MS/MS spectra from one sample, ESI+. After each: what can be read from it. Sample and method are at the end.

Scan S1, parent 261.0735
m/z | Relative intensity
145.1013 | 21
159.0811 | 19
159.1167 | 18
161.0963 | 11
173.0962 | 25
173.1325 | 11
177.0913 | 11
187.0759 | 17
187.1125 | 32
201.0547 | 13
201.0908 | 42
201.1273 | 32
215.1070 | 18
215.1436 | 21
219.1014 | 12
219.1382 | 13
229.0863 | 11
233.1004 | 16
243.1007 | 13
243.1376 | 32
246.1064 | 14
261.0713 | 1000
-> No formula scored well. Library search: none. Elutes at 11.4 min.

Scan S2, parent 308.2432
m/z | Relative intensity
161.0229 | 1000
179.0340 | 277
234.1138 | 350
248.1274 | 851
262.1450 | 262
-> Ion formula C15H34NO5+; adduct and structure open. Another ion of the same compound would help confirm this. Elutes at 11.6 min.

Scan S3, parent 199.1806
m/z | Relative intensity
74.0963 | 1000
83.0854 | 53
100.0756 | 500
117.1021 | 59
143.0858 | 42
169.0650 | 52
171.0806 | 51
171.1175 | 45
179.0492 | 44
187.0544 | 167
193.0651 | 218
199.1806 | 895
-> Ion C11H23N2O+, likely [M+H]+ of C11H22N2O; structure open. A better scan would help confirm this. (p = 0.91). Elutes at 11.7 min.
Possible structures for C11H22N2O [M+H]+ (probability): 3-cyclohexyl-1,1-diethylurea, CCN(CC)C(=O)NC1CCCCC1, p=41%; none of these, p=59%
Assigned peaks: 74.0963 C4H12N+ (loss of C7H11NO); 83.0854 C6H11+ (loss of C5H12N2O); 100.0756 C5H10NO+ (loss of C6H13N); 117.1021 C5H13N2O+ (loss of C6H10); 199.1806 precursor

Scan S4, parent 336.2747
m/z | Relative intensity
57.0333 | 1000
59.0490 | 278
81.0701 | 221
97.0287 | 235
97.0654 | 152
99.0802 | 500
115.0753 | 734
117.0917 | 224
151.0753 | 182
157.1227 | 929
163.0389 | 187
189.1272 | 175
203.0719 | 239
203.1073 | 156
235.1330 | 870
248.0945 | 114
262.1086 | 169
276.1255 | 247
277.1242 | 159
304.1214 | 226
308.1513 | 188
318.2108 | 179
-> Ion C17H38NO5+, likely [M+NH4]+ of C17H34O5; structure open. (p = 0.77). Elutes at 11.7 min.
Assigned peaks: 57.0333 C3H5O+; 59.0490 C3H7O+; 81.0701 C6H9+; 97.0287 C5H5O2+; 97.0654 C6H9O+; 99.0802 C6H11O+; 115.0753 C6H11O2+; 117.0917 C6H13O2+; 151.0753 C9H11O2+ (loss of C8H27NO3); 157.1227 C9H17O2+ (loss of C8H21NO3)

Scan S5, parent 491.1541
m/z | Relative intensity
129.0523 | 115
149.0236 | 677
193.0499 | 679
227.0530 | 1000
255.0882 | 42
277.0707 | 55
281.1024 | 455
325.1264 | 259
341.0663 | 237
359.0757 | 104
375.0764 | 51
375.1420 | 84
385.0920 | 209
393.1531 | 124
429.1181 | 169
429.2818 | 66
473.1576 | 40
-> Ion C22H28NaO11+, likely [M+Na]+ of C22H28O11; structure open. A better scan would help confirm this. (p = 0.84). Elutes at 11.8 min.
Assigned peaks: 129.0523 C4H10NaO3+; 149.0236 C8H5O3+; 193.0499 C10H9O4+; 227.0530 C8H12NaO6+; 277.0707 C14H13O6+; 281.1024 C14H17O6+; 325.1264 C14H22NaO7+ (loss of C8H6O4); 375.1420 C18H24NaO7+ (loss of C4H4O4); 385.0920 C20H17O8+ (loss of C2H11NaO3); 393.1531 C18H26NaO8+ (loss of C4H2O3)

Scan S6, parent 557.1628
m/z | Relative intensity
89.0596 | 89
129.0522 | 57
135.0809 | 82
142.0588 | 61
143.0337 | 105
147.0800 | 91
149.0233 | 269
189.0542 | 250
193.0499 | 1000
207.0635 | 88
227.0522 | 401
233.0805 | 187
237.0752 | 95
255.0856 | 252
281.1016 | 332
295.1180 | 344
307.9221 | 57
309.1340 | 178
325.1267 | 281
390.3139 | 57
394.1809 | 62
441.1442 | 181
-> Tentative composition C26H30NaO12+. A better scan would help confirm this. (p = 0.77). Elutes at 12.0 min.
Assigned peaks: 89.0596 C4H9O2+; 129.0522 C4H10NaO3+; 135.0809 C9H11O+; 143.0337 C6H7O4+; 147.0800 C10H11O+; 149.0233 C8H5O3+; 189.0542 C11H9O3+; 193.0499 C10H9O4+; 207.0635 C9H12NaO4+; 227.0522 C8H12NaO6+; 233.0805 C13H13O4+; 237.0752 C12H13O5+; 255.0856 C12H15O6+; 281.1016 C14H17O6+; 295.1180 C15H19O6+; 309.1340 C16H21O6+; 325.1267 C14H22NaO7+

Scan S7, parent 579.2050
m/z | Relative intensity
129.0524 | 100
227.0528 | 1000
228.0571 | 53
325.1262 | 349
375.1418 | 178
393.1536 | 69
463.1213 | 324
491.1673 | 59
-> Ion C26H36NaO13+, likely [M+Na]+ of C26H36O13; structure open. A better scan would help confirm this. (p = 0.88). Elutes at 12.0 min.
Assigned peaks: 129.0524 C4H10NaO3+; 227.0528 C8H12NaO6+; 325.1262 C14H22NaO7+; 375.1418 C18H24NaO7+; 393.1536 C20H25O8+ (loss of C6H11NaO5); 463.1213 C20H24NaO11+ (loss of C6H12O2)

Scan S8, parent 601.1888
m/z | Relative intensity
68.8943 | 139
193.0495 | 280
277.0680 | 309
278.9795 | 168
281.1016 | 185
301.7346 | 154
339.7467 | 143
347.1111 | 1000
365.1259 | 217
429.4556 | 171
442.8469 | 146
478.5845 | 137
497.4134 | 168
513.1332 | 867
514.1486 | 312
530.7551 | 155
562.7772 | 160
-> Ion formula C28H34NaO13+; adduct and structure open. A better scan would help confirm this. Elutes at 12.1 min.

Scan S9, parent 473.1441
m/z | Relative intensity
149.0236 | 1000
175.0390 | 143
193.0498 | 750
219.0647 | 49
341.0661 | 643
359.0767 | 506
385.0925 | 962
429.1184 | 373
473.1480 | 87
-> [M+H]+ of C24H24O10; a weak lead is O=C1OCCOCCOC(=O)c2cccc(c2)C(=O)OCCOCCOC(=O)c2cccc1c2 or something close to it. Likely class: Carboxylic acids and derivatives. (p = 0.52). Elutes at 12.1 min.
Possible structures for C24H24O10 [M+H]+ (probability): O=C1OCCOCCOC(=O)c2ccc(cc2)C(=O)OCCOCCOC(=O)c2ccc1cc2, p=30%; O=C1OCCOCCOC(=O)c2cccc(c2)C(=O)OCCOCCOC(=O)c2cccc1c2, p=10%; O=C1OCCOCCOC(=O)c2ccccc2C(=O)OCCOCCOC(=O)c2ccccc21, p=5%; none of these, p=55%
Assigned peaks: 149.0236 C8H5O3+; 175.0390 C10H7O3+; 193.0498 C10H9O4+; 219.0647 C12H11O4+; 341.0661 C18H13O7+ (loss of C6H12O3); 359.0767 C18H15O8+ (loss of C6H10O2); 385.0925 C20H17O8+ (loss of C4H8O2); 429.1184 C22H21O9+ (loss of C2H4O); 473.1480 precursor

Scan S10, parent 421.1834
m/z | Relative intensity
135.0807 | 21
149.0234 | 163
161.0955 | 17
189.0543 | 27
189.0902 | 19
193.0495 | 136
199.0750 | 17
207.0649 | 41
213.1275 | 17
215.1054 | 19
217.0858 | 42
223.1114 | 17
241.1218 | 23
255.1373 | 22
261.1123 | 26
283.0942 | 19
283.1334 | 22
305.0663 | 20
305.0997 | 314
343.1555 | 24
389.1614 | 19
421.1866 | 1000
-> By mass alone: 135.0807 C9H11O+. No formula scored well. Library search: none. Elutes at 12.3 min.

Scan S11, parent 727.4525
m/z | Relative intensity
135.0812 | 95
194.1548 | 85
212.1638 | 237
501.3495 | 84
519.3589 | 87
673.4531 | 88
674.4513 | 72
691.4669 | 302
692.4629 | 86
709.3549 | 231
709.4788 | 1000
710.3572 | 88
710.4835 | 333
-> Tentative composition C41H63N2O9+. A better scan would help confirm this. Elutes at 12.3 min.

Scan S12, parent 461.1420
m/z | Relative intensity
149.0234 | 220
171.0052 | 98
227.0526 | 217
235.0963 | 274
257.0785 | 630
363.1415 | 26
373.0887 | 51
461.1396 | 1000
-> Ion C21H26NaO10+, likely [M+Na]+ of C21H26O10; structure open. (p = 0.85). Elutes at 12.3 min.
Assigned peaks: 149.0234 C8H5O3+; 227.0526 C8H12NaO6+; 235.0963 C13H15O4+; 257.0785 C13H14NaO4+; 363.1415 C17H24NaO7+ (loss of C4H2O3); 373.0887 C17H18NaO8+ (loss of C4H8O2); 461.1396 precursor

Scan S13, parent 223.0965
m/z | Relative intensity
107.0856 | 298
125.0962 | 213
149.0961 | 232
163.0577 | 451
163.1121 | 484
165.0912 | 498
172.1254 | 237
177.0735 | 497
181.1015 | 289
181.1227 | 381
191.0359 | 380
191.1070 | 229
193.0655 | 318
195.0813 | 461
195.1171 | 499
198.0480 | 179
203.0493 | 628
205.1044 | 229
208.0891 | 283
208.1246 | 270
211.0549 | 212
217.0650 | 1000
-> Ion formula C12H15O4+; adduct and structure open. A better scan would help confirm this. Elutes at 12.4 min.

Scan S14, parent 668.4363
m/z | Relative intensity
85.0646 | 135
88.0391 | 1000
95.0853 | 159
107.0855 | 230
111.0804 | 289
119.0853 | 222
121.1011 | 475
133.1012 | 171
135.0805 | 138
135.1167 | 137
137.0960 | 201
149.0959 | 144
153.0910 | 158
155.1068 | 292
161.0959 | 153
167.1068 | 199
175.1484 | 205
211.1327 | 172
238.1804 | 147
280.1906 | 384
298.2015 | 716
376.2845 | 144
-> Tentative composition C36H62NO10+. (p = 0.85). Elutes at 12.5 min.
Assigned peaks: 85.0646 C5H9O+; 88.0391 C3H6NO2+; 95.0853 C7H11+; 107.0855 C8H11+; 111.0804 C7H11O+; 119.0853 C9H11+; 121.1011 C9H13+; 133.1012 C10H13+; 135.0805 C9H11O+; 135.1167 C10H15+; 137.0960 C9H13O+; 149.0959 C10H13O+; 153.0910 C9H13O2+; 155.1068 C9H15O2+; 161.0959 C11H13O+; 167.1068 C10H15O2+; 175.1484 C13H19+; 211.1327 C12H19O3+; 238.1804 C14H24NO2+; 280.1906 C16H26NO3+; 298.2015 C16H28NO4+; 376.2845 C23H38NO3+

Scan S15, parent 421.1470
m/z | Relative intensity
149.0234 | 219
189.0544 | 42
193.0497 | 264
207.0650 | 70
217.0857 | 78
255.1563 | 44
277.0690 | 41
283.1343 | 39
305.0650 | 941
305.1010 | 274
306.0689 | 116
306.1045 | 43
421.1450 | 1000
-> Ion C19H26NaO9+, likely [M+Na]+ of C19H26O9; structure open. Elutes at 12.5 min.

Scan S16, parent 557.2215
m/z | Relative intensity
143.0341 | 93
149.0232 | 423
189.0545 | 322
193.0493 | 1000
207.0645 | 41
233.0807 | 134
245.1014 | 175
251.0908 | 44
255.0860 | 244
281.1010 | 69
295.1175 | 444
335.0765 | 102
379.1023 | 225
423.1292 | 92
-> Tentative composition C26H37O13+. (p = 0.67). Elutes at 12.6 min.
Assigned peaks: 143.0341 C6H7O4+; 149.0232 C8H5O3+; 189.0545 C11H9O3+; 193.0493 C10H9O4+; 207.0645 C11H11O4+; 233.0807 C13H13O4+; 245.1014 C11H17O6+; 251.0908 C13H15O5+; 255.0860 C12H15O6+; 281.1010 C14H17O6+; 295.1175 C15H19O6+; 335.0765 C16H15O8+; 379.1023 C18H19O9+ (loss of C8H18O4); 423.1292 C20H23O10+ (loss of C6H14O3)

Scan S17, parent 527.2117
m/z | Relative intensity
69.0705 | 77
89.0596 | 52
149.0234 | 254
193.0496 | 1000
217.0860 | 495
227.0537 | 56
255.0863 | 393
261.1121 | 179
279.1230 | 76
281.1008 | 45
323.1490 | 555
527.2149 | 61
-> Tentative composition C25H35O12+. Another ion of the same compound would help confirm this. (p = 0.72). Elutes at 12.6 min.
Assigned peaks: 69.0705 C5H9+; 89.0596 C4H9O2+; 149.0234 C8H5O3+; 193.0496 C10H9O4+; 217.0860 C13H13O3+; 255.0863 C12H15O6+; 261.1121 C15H17O4+; 279.1230 C15H19O5+; 323.1490 C17H23O6+; 527.2149 precursor

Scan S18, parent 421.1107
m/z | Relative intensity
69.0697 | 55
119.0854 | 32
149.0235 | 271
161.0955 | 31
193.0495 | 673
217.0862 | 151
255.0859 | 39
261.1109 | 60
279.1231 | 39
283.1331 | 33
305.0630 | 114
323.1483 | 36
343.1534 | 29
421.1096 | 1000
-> Ion C18H22NaO10+, likely [M+Na]+ of C18H22O10; structure open. Another ion of the same compound would help confirm this. (p = 0.86). Elutes at 12.7 min.
Assigned peaks: 69.0697 C5H9+; 119.0854 C9H11+; 149.0235 C8H5O3+; 161.0955 C11H13O+; 193.0495 C10H9O4+; 217.0862 C13H13O3+; 255.0859 C12H15O6+ (loss of C6H7NaO4); 279.1231 C15H19O5+ (loss of C3H3NaO5); 305.0630 C13H14NaO7+ (loss of C5H8O3); 421.1096 precursor

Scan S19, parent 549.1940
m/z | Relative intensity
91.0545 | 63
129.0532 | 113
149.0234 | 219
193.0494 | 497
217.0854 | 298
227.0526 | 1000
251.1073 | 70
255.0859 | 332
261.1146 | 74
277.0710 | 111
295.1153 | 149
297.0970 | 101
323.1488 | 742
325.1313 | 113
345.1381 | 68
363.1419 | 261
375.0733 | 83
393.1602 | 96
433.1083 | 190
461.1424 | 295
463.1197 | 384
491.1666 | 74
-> Ion C25H34NaO12+, likely [M+Na]+ of C25H34O12; structure open. (p = 0.87). Elutes at 12.7 min.
Assigned peaks: 91.0545 C7H7+; 129.0532 C4H10NaO3+; 149.0234 C8H5O3+; 193.0494 C10H9O4+; 217.0854 C13H13O3+; 227.0526 C8H12NaO6+; 251.1073 C17H15O2+; 255.0859 C12H15O6+; 277.0710 C14H13O6+; 295.1153 C13H20NaO6+; 297.0970 C14H17O7+; 323.1488 C17H23O6+; 345.1381 C12H25O11+; 363.1419 C17H24NaO7+ (loss of C8H10O5); 461.1424 C21H26NaO10+ (loss of C4H8O2); 463.1197 C20H24NaO11+ (loss of C5H10O)

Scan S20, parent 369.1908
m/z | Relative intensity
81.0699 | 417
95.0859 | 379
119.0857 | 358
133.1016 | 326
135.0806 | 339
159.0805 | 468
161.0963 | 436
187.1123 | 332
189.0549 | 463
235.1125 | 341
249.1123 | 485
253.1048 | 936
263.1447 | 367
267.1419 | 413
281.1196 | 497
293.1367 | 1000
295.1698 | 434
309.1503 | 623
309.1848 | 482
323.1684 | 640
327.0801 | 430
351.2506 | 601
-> Tentative composition C19H29O7+. Elutes at 12.7 min.

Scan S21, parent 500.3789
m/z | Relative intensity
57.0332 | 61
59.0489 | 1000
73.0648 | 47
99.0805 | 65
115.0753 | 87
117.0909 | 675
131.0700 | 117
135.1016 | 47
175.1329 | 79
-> Likely PPG (8), CC(O)COC(C)COC(C)COC(C)COC(C)COC(C)COC(C)COC(C)CO (C24H50O9, [M+NH4]+). Likely class: Organooxygen compounds. (p = 0.70). Elutes at 12.7 min.
Possible structures for C24H50O9 [M+NH4]+ (probability): PPG (8), CC(O)COC(C)COC(C)COC(C)COC(C)COC(C)COC(C)COC(C)CO, p=70%; CC(O)COC(C)COC(C)COC(C)COCC(C)OCC(C)OCC(C)OCC(C)O, p=6%; none of these, p=24%
Assigned peaks: 57.0332 C3H5O+; 59.0489 C3H7O+; 73.0648 C4H9O+; 99.0805 C6H11O+; 115.0753 C6H11O2+; 117.0909 C6H13O2+; 131.0700 C6H11O3+; 135.1016 C6H15O3+; 175.1329 C9H19O3+

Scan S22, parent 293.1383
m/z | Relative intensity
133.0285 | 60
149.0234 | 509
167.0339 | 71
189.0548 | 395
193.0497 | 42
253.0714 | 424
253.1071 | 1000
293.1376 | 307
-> Tentative composition C16H21O5+. (p = 0.78). Elutes at 12.7 min.
Assigned peaks: 133.0285 C8H5O2+ (loss of C8H16O3); 149.0234 C8H5O3+ (loss of C8H16O2); 167.0339 C8H7O4+ (loss of C8H14O); 189.0548 C11H9O3+ (loss of C5H12O2); 193.0497 C10H9O4+ (loss of C6H12O); 253.1071 C13H17O5+ (loss of C3H4); 293.1376 precursor

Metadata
Source given for the study: environmental samples
Acquired on: Q Exactive
Preparation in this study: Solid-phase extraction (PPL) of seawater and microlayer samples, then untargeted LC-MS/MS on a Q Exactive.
Material: total organic matter
Setting: seaspray mesocosm
Extract: solid-phase extraction (PPL)
Study: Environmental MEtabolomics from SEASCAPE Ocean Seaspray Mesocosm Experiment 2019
